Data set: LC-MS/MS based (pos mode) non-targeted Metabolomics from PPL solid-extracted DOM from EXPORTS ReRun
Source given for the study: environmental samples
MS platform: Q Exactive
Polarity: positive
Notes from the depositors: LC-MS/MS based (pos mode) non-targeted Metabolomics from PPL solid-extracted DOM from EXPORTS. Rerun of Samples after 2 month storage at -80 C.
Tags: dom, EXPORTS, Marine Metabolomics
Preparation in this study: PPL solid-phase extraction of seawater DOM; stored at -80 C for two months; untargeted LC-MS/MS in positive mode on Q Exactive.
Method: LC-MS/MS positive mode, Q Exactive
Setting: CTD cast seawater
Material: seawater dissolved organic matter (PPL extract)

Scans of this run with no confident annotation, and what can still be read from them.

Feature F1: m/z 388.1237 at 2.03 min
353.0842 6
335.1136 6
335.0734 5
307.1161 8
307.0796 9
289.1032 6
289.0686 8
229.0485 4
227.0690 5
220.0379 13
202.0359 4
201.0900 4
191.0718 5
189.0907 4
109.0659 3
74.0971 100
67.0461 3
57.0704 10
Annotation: Ion formula probably C16H22NO10+. This ion alone may not settle the call. (p = 0.87).
Peak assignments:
  57.0704 C4H9+
  74.0971 C4H12N+
  189.0907 C12H13O2+
  191.0718 C11H11O3+
  220.0379 C11H8O5+•

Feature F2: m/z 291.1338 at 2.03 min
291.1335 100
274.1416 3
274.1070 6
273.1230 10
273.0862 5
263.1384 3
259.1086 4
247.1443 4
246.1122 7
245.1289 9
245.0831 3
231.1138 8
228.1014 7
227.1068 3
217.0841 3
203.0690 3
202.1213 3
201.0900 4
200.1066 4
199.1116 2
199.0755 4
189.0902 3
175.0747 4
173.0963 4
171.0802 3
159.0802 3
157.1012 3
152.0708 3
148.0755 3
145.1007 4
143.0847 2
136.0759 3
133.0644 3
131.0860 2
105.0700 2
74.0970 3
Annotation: Ion formula C15H19N2O4+; adduct and structure open. (p = 0.98).
Peak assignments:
  74.0970 C4H12N+
  105.0700 C8H9+
  131.0860 C10H11+
  133.0644 C9H9O+
  136.0759 C8H10NO+
  145.1007 C11H13+
  148.0755 C9H10NO+
  152.0708 C8H10NO2+
  157.1012 C12H13+
  159.0802 C11H11O+
  171.0802 C12H11O+
  173.0963 C12H13O+
  199.0755 C13H11O2+ (loss of C2H8N2O2)
  199.1116 C14H15O+ (loss of CH4N2O3)
  200.1066 C13H14NO+ (loss of C2H5NO3)
  231.1138 C13H15N2O2+ (loss of C2H4O2)
  245.1289 C14H17N2O2+ (loss of CH2O2)
  246.1122 C14H16NO3+ (loss of CH3NO)
  247.1443 C14H19N2O2+ (loss of CO2)
  259.1086 C14H15N2O3+ (loss of CH4O)
  291.1335 precursor

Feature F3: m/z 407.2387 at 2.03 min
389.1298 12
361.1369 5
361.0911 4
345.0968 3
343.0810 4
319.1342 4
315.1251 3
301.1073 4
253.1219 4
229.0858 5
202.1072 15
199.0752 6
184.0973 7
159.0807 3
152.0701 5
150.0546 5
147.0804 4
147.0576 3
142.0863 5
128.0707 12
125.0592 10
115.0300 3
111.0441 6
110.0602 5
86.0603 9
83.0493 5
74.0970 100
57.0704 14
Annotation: Ion formula probably C18H35N2O8+. This ion alone may not settle the call. (p = 0.69).
Peak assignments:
  57.0704 C4H9+
  74.0970 C4H12N+
  83.0493 C5H7O+
  86.0603 C4H8NO+
  110.0602 C6H8NO+
  111.0441 C6H7O2+
  125.0592 C7H9O2+
  128.0707 C6H10NO2+
  142.0863 C7H12NO2+
  150.0546 C8H8NO2+
  152.0701 C8H10NO2+
  184.0973 C9H14NO3+
  199.0752 C13H11O2+
  202.1072 C9H16NO4+

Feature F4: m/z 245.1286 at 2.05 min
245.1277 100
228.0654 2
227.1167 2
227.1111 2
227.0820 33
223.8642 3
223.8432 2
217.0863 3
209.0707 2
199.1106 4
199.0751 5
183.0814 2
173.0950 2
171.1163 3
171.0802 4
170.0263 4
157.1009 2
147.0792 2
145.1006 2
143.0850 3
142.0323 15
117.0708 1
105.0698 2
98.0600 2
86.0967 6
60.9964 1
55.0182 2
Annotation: Ion formula probably C14H17N2O2+. A better scan would help confirm this.

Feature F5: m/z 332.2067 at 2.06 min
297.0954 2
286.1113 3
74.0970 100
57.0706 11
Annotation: Fragments with one fitting formula: 74.0970 C4H12N+. Ranked ion formulas (unconfirmed): C16H30NO6+ (46% of fragment height).

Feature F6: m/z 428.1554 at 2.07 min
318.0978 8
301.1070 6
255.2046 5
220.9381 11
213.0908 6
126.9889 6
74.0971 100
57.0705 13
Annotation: Fragments with one fitting formula: 74.0971 C4H12N+, 57.0705 C4H9+.

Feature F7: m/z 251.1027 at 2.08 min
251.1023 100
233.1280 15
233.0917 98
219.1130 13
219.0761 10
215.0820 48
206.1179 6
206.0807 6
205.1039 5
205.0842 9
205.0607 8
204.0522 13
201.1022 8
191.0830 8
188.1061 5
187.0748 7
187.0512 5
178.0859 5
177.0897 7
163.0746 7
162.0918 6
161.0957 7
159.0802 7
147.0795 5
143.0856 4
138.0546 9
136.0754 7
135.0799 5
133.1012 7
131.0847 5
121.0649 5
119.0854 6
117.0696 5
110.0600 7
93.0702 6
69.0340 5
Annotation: Ion formula C12H15N2O4+; adduct and structure open.

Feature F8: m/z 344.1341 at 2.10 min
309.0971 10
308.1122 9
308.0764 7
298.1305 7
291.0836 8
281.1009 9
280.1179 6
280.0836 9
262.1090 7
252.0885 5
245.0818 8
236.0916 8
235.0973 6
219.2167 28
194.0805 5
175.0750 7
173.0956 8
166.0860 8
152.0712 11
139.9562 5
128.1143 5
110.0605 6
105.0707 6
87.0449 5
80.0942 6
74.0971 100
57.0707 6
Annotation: Ion formula probably C15H22NO8+. (p = 0.85).
Peak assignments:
  57.0707 C4H9+
  74.0971 C4H12N+
  87.0449 C4H7O2+
  105.0707 C8H9+
  110.0605 C6H8NO+
  152.0712 C8H10NO2+
  166.0860 C9H12NO2+
  173.0956 C12H13O+
  175.0750 C11H11O2+
  235.0973 C13H15O4+
  236.0916 C12H14NO4+
  245.0818 C14H13O4+ (loss of CH9NO4)
  262.1090 C14H16NO4+ (loss of CH6O4)
  280.1179 C14H18NO5+ (loss of CH2O2 + H2O)
  309.0971 C15H17O7+ (loss of H2O + NH3)

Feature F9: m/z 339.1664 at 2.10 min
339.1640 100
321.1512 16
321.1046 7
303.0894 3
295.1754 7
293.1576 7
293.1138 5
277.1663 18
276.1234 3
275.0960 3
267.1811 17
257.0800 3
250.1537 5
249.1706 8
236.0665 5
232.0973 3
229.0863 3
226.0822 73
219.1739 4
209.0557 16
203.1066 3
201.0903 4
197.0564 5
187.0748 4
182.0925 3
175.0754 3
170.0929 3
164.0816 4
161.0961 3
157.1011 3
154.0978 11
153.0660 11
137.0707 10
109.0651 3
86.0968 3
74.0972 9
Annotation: Fragments with one fitting formula: 154.0978 C7H12N3O+, 153.0660 C7H9N2O2+. Ranked ion formulas (unconfirmed): C15H23N4O5+ (58% of fragment height).

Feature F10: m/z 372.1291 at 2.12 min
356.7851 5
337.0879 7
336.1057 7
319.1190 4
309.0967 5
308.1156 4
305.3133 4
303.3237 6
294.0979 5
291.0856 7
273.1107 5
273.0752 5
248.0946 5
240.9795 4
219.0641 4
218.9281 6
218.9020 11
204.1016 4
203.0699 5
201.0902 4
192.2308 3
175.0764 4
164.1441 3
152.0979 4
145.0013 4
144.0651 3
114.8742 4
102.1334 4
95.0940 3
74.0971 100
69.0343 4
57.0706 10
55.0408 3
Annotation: Ion formula probably C16H22NO9+. A better scan would help confirm this. (p = 0.80).
Peak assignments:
  57.0706 C4H9+
  203.0699 C12H11O3+
  294.0979 C14H16NO6+ (loss of C2H6O3)

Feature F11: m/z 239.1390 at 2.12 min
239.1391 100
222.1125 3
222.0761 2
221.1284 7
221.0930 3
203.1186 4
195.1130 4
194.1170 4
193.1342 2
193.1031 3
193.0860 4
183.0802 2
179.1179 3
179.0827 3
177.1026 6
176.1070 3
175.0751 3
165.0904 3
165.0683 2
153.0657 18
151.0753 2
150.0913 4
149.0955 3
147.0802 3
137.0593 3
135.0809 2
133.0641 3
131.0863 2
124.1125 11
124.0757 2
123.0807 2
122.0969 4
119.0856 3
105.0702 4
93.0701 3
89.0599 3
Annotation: Ion C12H19N2O3+, likely [M+H]+ of C12H18N2O3; structure open. (p = 0.76).
Peak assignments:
  93.0701 C7H9+
  105.0702 C8H9+
  119.0856 C9H11+
  122.0969 C8H12N+
  123.0807 C8H11O+
  124.0757 C7H10NO+
  124.1125 C8H14N+
  131.0863 C10H11+
  135.0809 C9H11O+
  137.0593 C8H9O2+
  147.0802 C10H11O+ (loss of C2H8N2O2)
  149.0955 C10H13O+ (loss of C2H6N2O2)
  150.0913 C9H12NO+ (loss of C3H7NO2)
  151.0753 C9H11O2+ (loss of C3H8N2O)
  153.0657 C7H9N2O2+ (loss of C5H10O)
  175.0751 C11H11O2+ (loss of CH8N2O)
  176.1070 C11H14NO+ (loss of CH5NO2)
  177.1026 C10H13N2O+ (loss of C2H6O2)
  179.0827 C9H11N2O2+ (loss of C3H8O)
  179.1179 C10H15N2O+ (loss of C2H4O2)
  193.0860 C11H13O3+ (loss of CH6N2)
  193.1342 C11H17N2O+ (loss of CH2O2)
  195.1130 C10H15N2O2+ (loss of C2H4O)
  203.1186 C12H15N2O+ (loss of 2 H2O)
  221.1284 C12H17N2O2+ (loss of H2O)
  222.1125 C12H16NO3+ (loss of NH3)
  239.1391 precursor

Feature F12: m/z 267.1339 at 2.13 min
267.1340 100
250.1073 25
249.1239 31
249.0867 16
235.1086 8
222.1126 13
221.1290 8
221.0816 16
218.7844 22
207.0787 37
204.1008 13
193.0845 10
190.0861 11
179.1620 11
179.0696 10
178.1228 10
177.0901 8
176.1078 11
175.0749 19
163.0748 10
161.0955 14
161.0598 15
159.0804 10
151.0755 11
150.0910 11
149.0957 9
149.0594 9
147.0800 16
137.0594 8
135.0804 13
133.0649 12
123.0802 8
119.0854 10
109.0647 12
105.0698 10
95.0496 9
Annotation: Ion formula probably C13H19N2O4+. (p = 0.71).
Peak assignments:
  95.0496 C6H7O+
  105.0698 C8H9+
  109.0647 C7H9O+
  119.0854 C9H11+
  123.0802 C8H11O+
  133.0649 C9H9O+
  135.0804 C9H11O+
  137.0594 C8H9O2+
  147.0800 C10H11O+
  149.0594 C9H9O2+
  149.0957 C10H13O+
  150.0910 C9H12NO+
  151.0755 C9H11O2+
  159.0804 C11H11O+
  161.0598 C10H9O2+
  175.0749 C11H11O2+ (loss of C2H8N2O2)
  176.1078 C11H14NO+ (loss of C2H5NO3)
  178.1228 C11H16NO+ (loss of C2H3NO3)
  190.0861 C11H12NO2+ (loss of C2H7NO2)
  221.0816 C12H13O4+ (loss of CH6N2)
  221.1290 C12H17N2O2+ (loss of CH2O2)
  222.1126 C12H16NO3+ (loss of CH3NO)
  235.1086 C12H15N2O3+ (loss of CH4O)
  249.1239 C13H17N2O3+ (loss of H2O)
  250.1073 C13H16NO4+ (loss of NH3)
  267.1340 precursor

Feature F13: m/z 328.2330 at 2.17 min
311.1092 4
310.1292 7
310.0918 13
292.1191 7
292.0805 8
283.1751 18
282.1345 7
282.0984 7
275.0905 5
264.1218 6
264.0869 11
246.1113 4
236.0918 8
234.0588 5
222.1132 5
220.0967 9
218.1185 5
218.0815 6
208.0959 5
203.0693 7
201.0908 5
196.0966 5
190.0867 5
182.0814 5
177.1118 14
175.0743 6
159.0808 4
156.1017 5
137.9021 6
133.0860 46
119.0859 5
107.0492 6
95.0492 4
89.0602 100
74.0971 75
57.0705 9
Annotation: Ion formula probably C14H34NO7+. A better scan would help confirm this. (p = 0.76).
Peak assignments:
  57.0705 C4H9+
  89.0602 C4H9O2+
  95.0492 C6H7O+
  107.0492 C7H7O+
  119.0859 C9H11+
  133.0860 C6H13O3+
  156.1017 C8H14NO2+
  159.0808 C11H11O+
  177.1118 C8H17O4+
  283.1751 C12H27O7+ (loss of C2H7N)

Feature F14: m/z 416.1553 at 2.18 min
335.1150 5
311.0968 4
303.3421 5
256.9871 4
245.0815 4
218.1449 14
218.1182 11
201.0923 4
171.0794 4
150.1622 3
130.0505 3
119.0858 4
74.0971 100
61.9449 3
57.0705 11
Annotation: Fragments with one fitting formula: 74.0971 C4H12N+, 57.0705 C4H9+.

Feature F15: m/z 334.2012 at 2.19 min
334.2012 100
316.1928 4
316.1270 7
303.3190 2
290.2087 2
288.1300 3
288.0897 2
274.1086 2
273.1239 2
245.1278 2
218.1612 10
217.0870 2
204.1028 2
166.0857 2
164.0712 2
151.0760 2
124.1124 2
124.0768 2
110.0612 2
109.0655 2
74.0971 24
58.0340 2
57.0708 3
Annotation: Ion formula probably C19H28NO4+. (p = 0.79).
Structure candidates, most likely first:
  10% CCOC(=O)CC1c2ccc(OC(C)C)cc2C(=O)N1CC(C)C as [M+H]+
  7% dipivefrin, CNCC(O)c1ccc(OC(=O)C(C)(C)C)c(OC(=O)C(C)(C)C)c1 as [M+H-H2O]+
  4% Drotebanol, COc1ccc2c(c1OC)C13CCN(C)C(C2)C1(O)CCC(O)C3 as [M+H]+
  79% other
Peak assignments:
  57.0708 C4H9+
  74.0971 C4H12N+
  109.0655 C7H9O+
  110.0612 C6H8NO+
  124.0768 C7H10NO+
  124.1124 C8H14N+
  151.0760 C9H11O2+
  164.0712 C9H10NO2+
  204.1028 C12H14NO2+
  217.0870 C13H13O3+
  334.2012 precursor

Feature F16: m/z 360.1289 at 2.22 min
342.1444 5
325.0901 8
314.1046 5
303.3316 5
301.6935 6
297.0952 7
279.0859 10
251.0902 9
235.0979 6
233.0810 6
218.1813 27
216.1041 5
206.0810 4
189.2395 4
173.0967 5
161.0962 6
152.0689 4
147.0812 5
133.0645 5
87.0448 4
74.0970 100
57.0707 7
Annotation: Ion formula probably C15H22NO9+. (p = 0.80).
Peak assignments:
  57.0707 C4H9+
  133.0645 C9H9O+
  147.0812 C10H11O+
  161.0962 C11H13O+
  173.0967 C12H13O+
  206.0810 C11H12NO3+
  233.0810 C13H13O4+
  235.0979 C13H15O4+
